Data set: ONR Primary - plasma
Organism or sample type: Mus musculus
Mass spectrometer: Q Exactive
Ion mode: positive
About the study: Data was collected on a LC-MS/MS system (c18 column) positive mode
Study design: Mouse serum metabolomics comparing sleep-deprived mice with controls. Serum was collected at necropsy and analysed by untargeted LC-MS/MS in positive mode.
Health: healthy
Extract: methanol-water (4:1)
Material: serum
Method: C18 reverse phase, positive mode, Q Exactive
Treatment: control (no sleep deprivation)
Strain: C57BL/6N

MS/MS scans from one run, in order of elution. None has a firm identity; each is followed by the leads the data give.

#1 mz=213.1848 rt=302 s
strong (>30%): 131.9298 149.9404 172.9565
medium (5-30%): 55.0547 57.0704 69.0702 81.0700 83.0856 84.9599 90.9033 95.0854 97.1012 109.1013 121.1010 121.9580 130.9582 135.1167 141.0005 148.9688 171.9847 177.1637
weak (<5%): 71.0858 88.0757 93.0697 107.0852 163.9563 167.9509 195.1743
Tentative composition C13H25O2+. Some main peaks are unassigned, so the spectrum may be mixed.

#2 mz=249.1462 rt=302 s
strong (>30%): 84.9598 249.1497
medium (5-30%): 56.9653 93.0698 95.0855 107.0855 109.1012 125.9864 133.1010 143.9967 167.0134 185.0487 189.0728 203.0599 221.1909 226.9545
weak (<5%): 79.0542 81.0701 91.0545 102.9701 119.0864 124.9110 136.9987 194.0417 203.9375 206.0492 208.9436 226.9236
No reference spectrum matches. Formula: undetermined. Low-mass fragments fit 109.1012 C8H13+, 107.0855 C8H11+, 95.0855 C7H11+, 93.0698 C7H9+, 81.0701 C6H9+, 79.0542 C6H7+.

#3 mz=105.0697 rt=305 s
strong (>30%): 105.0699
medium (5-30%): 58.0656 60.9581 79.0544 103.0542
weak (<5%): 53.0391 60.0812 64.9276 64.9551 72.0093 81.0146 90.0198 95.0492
Tentative composition C8H9+.

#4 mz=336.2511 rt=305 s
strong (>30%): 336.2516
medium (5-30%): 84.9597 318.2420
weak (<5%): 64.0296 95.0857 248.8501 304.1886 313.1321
Tentative composition C18H35NNaO3+. A better scan would help confirm this.

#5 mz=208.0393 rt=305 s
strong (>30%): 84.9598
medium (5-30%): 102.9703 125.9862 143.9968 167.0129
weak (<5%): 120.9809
Probably not a sample metabolite as such: calcium adduct ion, CaC7H10N3O2+. (p = 0.80)

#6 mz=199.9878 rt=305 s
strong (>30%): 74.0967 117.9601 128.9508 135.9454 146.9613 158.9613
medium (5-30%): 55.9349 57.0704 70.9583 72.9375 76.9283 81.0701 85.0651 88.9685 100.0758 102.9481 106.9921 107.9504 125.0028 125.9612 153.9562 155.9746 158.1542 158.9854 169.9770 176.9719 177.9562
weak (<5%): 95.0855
Reads as inorganic or metal-containing ion. (p = 0.80)

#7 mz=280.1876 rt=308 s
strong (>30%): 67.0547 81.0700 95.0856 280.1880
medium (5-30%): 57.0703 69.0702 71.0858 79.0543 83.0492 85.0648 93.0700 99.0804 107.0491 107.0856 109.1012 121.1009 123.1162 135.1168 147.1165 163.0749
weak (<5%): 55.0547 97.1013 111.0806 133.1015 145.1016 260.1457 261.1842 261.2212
Ion C14H27NNaO3+, likely [M+Na]+ of C14H27NO3; structure open. Another ion of the same compound would help confirm this. (p = 0.74).
Peak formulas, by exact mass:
- 280.1880 = precursor
- 147.1165 = C11H15+
- 145.1016 = C11H13+
- 135.1168 = C10H15+
- 133.1015 = C10H13+
- 123.1162 = C9H15+
- 121.1009 = C9H13+
- 111.0806 = C7H11O+
- 109.1012 = C8H13+
- 107.0856 = C8H11+
- 107.0491 = C7H7O+
- 99.0804 = C6H11O+
- 97.1013 = C7H13+
- 95.0856 = C7H11+
- 93.0700 = C7H9+
- 85.0648 = C5H9O+
- 83.0492 = C5H7O+
- 81.0700 = C6H9+
- 79.0543 = C6H7+
- 71.0858 = C5H11+
- 69.0702 = C5H9+
- 67.0547 = C5H7+
- 57.0703 = C4H9+
- 55.0547 = C4H7+

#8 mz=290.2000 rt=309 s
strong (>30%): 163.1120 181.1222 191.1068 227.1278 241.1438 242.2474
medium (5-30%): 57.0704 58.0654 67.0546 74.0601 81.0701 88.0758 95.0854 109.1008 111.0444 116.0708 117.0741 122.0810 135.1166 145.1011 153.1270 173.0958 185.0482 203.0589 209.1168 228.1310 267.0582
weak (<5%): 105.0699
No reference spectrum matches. Formula: undetermined. Low-mass fragments fit 109.1008 C8H13+, 95.0854 C7H11+, 88.0758 C4H10NO+, 81.0701 C6H9+, 74.0601 C3H8NO+, 67.0546 C5H7+, 58.0654 C3H8N+, 57.0704 C4H9+.

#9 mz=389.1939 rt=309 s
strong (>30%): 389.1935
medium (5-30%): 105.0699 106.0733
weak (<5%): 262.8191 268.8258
Tentative composition C20H30NaO6+.

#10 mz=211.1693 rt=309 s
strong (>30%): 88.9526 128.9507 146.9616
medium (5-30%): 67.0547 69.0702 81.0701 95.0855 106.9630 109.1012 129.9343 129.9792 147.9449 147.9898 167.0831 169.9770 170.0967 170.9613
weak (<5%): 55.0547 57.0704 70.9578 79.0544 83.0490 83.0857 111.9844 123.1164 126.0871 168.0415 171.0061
Tentative composition C13H23O2+. Some main peaks are unassigned, so the spectrum may be mixed.

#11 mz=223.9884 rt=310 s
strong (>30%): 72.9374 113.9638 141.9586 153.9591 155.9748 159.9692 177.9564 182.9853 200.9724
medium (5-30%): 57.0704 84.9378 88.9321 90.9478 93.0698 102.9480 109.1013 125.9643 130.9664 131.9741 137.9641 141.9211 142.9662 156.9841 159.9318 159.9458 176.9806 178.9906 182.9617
Reads as inorganic or metal-containing ion. (p = 0.80)

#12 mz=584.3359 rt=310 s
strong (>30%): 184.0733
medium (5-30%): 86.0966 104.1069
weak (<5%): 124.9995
Tentatively the lipid LPC 22:6;O (C30H50NO8P, [M+H]+). (p = 0.57).
Peak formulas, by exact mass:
- 184.0733 = C5H15NO4P+
- 104.1069 = C5H14NO+
- 86.0966 = C5H12N+

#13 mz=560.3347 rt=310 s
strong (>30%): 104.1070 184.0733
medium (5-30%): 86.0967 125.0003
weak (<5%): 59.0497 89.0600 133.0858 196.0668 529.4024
Ion C28H51NO8P+, likely [M+H]+ of C28H50NO8P; structure open. Likely class: Glycerophospholipids. A better scan would help confirm this. (p = 0.91).
Peak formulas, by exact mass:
- 184.0733 = C5H15NO4P+
- 125.0003 = C2H6O4P+
- 104.1070 = C5H14NO+
- 86.0967 = C5H12N+
- 59.0497 = C3H7O+

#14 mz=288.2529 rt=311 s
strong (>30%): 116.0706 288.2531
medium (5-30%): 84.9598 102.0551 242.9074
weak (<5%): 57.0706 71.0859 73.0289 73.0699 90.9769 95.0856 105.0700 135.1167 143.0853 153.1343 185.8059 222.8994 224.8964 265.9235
[M+H]+ of C16H33NO3; a weak lead is 2-(dodecylamino)-3-hydroxybutanoic acid, CCCCCCCCCCCCNC(C(=O)O)C(C)O or something close to it. (p = 0.68).
Structure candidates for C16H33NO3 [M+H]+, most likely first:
- 2-(dodecylamino)-3-hydroxybutanoic acid, CCCCCCCCCCCCNC(C(=O)O)C(C)O 0.68
- 4-[dodecyl(hydroxy)amino]butanoic acid, CCCCCCCCCCCCN(O)CCCC(=O)O 0.03
- CCCCCCCCCCCCCNC(CO)C(=O)O 0.03
- not listed 0.26
Peak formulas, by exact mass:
- 288.2531 = precursor
- 116.0706 = C5H10NO2+
- 102.0551 = C4H8NO2+
- 73.0289 = C3H5O2+
- 57.0706 = C4H9+

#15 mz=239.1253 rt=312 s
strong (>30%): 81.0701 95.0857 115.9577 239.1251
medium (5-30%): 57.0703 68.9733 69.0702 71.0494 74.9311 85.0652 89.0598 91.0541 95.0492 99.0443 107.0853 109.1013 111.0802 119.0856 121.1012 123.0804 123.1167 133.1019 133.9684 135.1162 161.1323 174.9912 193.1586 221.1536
Ion C11H20NaO4+, likely [M+Na]+ of C11H20O4; structure open. (p = 0.85).
Peak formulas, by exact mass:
- 239.1251 = precursor
- 135.1162 = C10H15+
- 133.1019 = C10H13+
- 123.1167 = C9H15+
- 123.0804 = C8H11O+
- 121.1012 = C9H13+
- 119.0856 = C9H11+
- 111.0802 = C7H11O+
- 109.1013 = C8H13+
- 107.0853 = C8H11+
- 99.0443 = C5H7O2+
- 95.0857 = C7H11+
- 95.0492 = C6H7O+
- 91.0541 = C7H7+
- 89.0598 = C4H9O2+
- 85.0652 = C5H9O+
- 81.0701 = C6H9+
- 71.0494 = C4H7O+
- 69.0702 = C5H9+
- 57.0703 = C4H9+

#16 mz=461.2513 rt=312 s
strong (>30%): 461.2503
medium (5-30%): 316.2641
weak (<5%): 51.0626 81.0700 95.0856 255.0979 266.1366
Tentative composition C24H38NaO7+. Another ion of the same compound would help confirm this.

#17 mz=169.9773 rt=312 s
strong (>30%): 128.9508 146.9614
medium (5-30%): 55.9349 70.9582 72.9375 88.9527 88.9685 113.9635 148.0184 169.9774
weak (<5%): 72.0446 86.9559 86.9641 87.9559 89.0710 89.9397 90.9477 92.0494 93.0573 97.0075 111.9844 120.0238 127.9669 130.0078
Reads as inorganic or metal-containing ion. (p = 0.80)

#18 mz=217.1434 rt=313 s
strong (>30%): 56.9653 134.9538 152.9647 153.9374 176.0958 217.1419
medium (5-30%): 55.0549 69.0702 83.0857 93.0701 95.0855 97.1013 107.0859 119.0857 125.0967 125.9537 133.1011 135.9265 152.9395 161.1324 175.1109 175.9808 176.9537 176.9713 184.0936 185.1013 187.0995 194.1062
Tentative composition C11H21O4+.

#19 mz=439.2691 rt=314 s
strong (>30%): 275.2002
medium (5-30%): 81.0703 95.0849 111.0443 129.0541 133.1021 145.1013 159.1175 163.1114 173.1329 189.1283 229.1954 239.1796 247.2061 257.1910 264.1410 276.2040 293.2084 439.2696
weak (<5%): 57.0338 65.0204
Tentative composition C24H39O7+. (p = 0.78).
Peak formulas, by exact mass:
- 439.2696 = precursor
- 275.2002 = C18H27O2+
- 257.1910 = C18H25O+
- 247.2061 = C17H27O+
- 239.1796 = C18H23+
- 229.1954 = C17H25+
- 189.1283 = C13H17O+
- 173.1329 = C13H17+
- 163.1114 = C11H15O+
- 159.1175 = C12H15+
- 145.1013 = C11H13+
- 133.1021 = C10H13+
- 129.0541 = C6H9O3+
- 111.0443 = C6H7O2+
- 95.0849 = C7H11+
- 81.0703 = C6H9+
